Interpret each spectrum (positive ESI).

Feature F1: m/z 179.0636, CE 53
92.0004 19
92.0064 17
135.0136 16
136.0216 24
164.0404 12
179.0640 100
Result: Ion C9H11N2S+, likely [M+H]+ of C9H10N2S; structure open. Retention time: 1952 s.
Peaks:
135.0136 C7H5NS+•
136.0216 C7H6NS+ loss of C2H5N
164.0404 C8H8N2S+•
179.0640 C9H11N2S+ (precursor)

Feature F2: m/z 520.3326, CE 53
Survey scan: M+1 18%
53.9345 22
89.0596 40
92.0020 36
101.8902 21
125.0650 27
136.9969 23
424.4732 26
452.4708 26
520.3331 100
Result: [M+NH4]+ of C22H46O12; best candidate, uncertain: undecaethylene glycol, OCCOCCOCCOCCOCCOCCOCCOCCOCCOCCOCCO. Retention time: 1952 s.

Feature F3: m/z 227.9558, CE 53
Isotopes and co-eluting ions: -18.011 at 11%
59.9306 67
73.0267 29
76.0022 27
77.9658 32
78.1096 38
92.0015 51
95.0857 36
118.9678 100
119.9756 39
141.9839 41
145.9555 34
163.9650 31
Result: Likely inorganic or metal-containing ion. Retention time: 1952 s.

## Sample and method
Acquired on: Thermo Q Exactive Orbitrap
Sample metadata: run type: blank
Study: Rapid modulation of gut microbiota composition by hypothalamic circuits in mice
